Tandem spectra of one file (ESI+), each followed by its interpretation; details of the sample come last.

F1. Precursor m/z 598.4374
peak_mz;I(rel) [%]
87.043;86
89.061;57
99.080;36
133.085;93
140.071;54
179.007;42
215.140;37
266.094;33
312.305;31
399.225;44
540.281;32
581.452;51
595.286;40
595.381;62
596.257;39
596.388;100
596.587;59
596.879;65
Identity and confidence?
By mass alone: 140.071 C7H10NO2+, 87.043 C4H7O2+. No formula scored well. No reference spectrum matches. RT 608 s.

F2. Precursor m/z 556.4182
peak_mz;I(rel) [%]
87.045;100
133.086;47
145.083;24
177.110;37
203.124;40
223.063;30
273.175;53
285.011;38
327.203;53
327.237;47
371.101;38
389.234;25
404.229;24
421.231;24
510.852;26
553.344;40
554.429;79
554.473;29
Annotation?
By mass alone: 87.045 C4H7O2+. No formula scored well. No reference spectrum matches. RT 614 s.

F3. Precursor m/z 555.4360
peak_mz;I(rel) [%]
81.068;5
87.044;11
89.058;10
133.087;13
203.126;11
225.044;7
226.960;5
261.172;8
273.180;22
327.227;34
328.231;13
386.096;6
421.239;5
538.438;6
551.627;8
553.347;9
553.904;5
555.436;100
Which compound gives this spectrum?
By mass alone: 87.044 C4H7O2+. No formula scored well. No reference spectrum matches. RT 616 s.

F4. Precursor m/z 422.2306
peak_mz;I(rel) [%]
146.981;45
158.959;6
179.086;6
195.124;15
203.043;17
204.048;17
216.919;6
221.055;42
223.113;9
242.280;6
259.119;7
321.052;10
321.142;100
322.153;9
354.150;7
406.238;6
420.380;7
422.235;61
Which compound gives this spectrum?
Best ion formula, uncertain: C24H33NNaO4+. Another ion of the same compound would help confirm this. RT 627 s.

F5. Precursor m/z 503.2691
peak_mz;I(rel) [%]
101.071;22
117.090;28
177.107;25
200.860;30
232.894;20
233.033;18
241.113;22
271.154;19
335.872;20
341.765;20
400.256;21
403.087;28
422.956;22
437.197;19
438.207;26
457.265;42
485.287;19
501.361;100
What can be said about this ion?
Neutral losses: CH2O2 to 457.265. By mass alone: 101.071 C4H9N2O+. No formula scored well. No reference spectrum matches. RT 627 s.

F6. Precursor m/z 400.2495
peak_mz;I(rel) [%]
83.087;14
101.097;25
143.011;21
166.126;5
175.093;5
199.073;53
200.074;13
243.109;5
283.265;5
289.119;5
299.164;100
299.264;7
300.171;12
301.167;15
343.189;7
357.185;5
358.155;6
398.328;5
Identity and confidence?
Best ion formula, uncertain: C24H34NO4+. This scan alone may not settle the call. RT 630 s.
Peaks: 343.189 C21H27O4+ (C3H7N lost); 301.167 C18H23NO3+•; 300.171 C19H24O3+•; 299.164 C19H23O3+; 101.097 C6H13O+

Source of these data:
Species: Homo sapiens
Acquired on: maXis
Study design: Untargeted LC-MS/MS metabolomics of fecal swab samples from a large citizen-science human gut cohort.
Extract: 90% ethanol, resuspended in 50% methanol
Material: feces
Clinical group: healthy
Study: AmericanGut3K dataset
